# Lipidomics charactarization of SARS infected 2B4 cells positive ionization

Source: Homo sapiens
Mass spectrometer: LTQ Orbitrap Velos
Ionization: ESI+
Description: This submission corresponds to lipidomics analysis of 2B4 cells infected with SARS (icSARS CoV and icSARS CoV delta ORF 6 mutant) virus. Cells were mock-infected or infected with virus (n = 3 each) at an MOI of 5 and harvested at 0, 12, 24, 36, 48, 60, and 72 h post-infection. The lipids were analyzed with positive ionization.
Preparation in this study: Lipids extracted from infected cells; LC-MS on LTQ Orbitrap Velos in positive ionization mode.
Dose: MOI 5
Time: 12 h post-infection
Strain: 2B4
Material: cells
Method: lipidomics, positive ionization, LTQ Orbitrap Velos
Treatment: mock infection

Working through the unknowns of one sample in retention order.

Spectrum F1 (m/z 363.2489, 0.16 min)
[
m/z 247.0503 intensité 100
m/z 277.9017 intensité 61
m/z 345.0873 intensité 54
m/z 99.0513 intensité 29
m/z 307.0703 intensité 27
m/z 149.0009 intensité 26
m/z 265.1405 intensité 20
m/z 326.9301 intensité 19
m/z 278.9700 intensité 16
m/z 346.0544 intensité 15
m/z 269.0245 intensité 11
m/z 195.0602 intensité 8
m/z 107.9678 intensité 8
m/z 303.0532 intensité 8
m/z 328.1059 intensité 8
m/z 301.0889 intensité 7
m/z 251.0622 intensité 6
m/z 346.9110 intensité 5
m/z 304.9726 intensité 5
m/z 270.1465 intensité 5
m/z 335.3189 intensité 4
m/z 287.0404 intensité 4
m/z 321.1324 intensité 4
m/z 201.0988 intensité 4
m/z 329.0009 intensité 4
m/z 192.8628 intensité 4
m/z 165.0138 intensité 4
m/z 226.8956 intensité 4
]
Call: Best ion formula, uncertain: C22H35O4+. A better scan would help confirm this. Some main peaks are unassigned, so the spectrum may be mixed.

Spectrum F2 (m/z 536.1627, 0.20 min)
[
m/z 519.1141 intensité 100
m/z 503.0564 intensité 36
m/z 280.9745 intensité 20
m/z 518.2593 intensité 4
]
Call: Likely siloxane background ion. A better scan would help confirm this. Estimated probability 0.93.

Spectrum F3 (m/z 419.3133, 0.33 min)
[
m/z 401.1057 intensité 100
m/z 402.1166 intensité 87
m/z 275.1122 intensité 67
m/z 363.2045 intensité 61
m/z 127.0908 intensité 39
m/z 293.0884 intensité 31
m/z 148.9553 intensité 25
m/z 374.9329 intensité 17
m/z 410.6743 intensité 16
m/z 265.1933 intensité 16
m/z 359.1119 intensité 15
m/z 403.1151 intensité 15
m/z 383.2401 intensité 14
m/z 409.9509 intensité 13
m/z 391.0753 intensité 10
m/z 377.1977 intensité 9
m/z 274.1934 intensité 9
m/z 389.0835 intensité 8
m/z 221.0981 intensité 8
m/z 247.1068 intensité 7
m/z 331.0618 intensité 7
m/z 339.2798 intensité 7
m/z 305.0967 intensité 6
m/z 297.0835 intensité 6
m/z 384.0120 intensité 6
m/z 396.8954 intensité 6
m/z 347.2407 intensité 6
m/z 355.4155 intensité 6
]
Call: Best ion formula, uncertain: C26H43O4+. A better scan would help confirm this. Some main peaks are unassigned, so the spectrum may be mixed.

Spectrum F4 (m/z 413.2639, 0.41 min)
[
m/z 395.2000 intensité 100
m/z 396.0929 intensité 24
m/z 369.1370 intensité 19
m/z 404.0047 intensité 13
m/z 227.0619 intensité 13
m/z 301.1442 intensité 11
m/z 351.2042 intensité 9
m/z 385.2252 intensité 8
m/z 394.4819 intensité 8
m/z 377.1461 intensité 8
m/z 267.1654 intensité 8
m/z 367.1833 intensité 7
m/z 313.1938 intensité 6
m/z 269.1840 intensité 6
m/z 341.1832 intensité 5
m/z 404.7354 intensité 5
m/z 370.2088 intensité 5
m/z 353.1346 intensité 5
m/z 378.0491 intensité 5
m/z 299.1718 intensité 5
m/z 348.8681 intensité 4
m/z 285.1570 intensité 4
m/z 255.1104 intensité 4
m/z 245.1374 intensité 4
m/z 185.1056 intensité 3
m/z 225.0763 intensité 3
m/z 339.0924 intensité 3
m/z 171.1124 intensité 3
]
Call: Best ion formula, uncertain: C24H38NaO4+. A better scan would help confirm this. Some main peaks are unassigned, so the spectrum may be mixed.

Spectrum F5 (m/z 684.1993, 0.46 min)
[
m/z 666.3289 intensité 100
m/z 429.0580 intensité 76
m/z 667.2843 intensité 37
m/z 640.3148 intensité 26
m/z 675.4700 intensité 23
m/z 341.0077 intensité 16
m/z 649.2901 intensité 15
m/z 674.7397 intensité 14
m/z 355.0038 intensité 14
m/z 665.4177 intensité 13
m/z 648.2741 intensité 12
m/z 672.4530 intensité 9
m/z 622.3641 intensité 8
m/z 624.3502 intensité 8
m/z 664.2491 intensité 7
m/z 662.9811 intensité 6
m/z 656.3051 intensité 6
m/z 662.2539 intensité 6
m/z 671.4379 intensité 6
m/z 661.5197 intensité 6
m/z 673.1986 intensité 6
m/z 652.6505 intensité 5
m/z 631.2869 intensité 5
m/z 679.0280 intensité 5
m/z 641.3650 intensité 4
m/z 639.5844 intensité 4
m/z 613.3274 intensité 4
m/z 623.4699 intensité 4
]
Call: Likely siloxane background ion. A better scan would help confirm this. Estimated probability 0.93.

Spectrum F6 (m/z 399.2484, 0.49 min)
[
m/z 199.0721 intensité 100 [C6H16O5P+]
m/z 213.0535 intensité 97
m/z 109.1007 intensité 95 [C8H13+]
m/z 125.0955 intensité 80 [C8H13O+]
m/z 171.1006 intensité 72 [C9H15O3+]
m/z 95.0852 intensité 42 [C7H11+]
m/z 97.1007 intensité 41 [C7H13+]
m/z 189.1111 intensité 36 [C9H17O4+]
m/z 155.1056 intensité 30 [C9H15O2+]
m/z 381.2116 intensité 29
m/z 119.0848 intensité 24 [C9H11+]
m/z 227.1265 intensité 22
m/z 111.0436 intensité 21 [C6H7O2+]
m/z 107.0853 intensité 19 [C8H11+]
m/z 115.0385 intensité 19 [C5H7O3+]
m/z 143.0095 intensité 18 [C2H8O5P+]
m/z 299.1608 intensité 16 [C12H28O6P+]
m/z 123.1163 intensité 16 [C9H15+]
m/z 137.0955 intensité 14 [C9H13O+]
m/z 101.0957 intensité 14 [C6H13O+]
m/z 129.0536 intensité 14 [C6H9O3+]
m/z 135.0795 intensité 14 [C9H11O+]
m/z 123.0801 intensité 13 [C8H11O+]
m/z 121.0276 intensité 13 [C7H5O2+]
m/z 381.1662 intensité 13
m/z 153.0900 intensité 12 [C9H13O2+]
m/z 101.0592 intensité 12 [C5H9O2+]
m/z 111.0799 intensité 12 [C7H11O+]
]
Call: [M+H]+ of C18H39O7P; best candidate, uncertain: Tri(butoxyethyl)phosphate, CCCCOCCOP(=O)(OCCOCCCC)OCCOCCCC. Class: Organic phosphoric acids and derivatives. A better scan would help confirm this. Estimated probability 0.69.
Ranked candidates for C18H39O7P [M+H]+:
  0.69 Tri(butoxyethyl)phosphate, CCCCOCCOP(=O)(OCCOCCCC)OCCOCCCC
  0.04 tris[1-(2-methylpropoxy)ethyl] phosphate, CC(C)COC(C)OP(=O)(OC(C)OCC(C)C)OC(C)OCC(C)C
  0.03 tris[2-(2-methylpropoxy)ethyl] phosphate, CC(C)COCCOP(=O)(OCCOCC(C)C)OCCOCC(C)C
  0.24 none of these

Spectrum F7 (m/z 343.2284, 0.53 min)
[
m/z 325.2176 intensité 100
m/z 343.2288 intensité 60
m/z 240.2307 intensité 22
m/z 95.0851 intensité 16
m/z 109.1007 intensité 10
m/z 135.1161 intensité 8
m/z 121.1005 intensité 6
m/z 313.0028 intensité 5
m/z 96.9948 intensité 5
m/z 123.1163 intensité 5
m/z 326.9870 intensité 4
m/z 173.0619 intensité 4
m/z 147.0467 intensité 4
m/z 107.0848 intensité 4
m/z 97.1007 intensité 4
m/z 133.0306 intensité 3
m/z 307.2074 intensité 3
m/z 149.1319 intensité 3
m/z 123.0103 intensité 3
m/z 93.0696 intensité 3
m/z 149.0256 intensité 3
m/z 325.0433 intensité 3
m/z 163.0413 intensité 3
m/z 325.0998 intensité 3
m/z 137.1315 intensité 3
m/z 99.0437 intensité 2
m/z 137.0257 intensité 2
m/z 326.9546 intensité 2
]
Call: Precursor loses H2O to 325.2176. Ranked ion formulas (unconfirmed): C19H35O3S+, score 0.25.

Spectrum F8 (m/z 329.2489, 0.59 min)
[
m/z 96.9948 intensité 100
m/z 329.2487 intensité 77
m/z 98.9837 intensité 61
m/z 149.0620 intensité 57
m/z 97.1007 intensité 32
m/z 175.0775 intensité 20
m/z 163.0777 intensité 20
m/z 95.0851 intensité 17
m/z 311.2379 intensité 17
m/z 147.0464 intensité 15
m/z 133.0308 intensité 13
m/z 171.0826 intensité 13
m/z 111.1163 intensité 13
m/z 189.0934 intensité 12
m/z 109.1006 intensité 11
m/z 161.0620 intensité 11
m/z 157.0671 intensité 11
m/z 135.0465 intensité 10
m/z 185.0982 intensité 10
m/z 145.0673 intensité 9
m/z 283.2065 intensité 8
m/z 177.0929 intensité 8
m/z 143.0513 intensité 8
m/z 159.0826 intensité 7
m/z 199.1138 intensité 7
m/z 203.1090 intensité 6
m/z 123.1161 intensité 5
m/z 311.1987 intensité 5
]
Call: Precursor loses H2O to 311.2379. By mass alone: 111.1163 C8H15+, 97.1007 C7H13+.
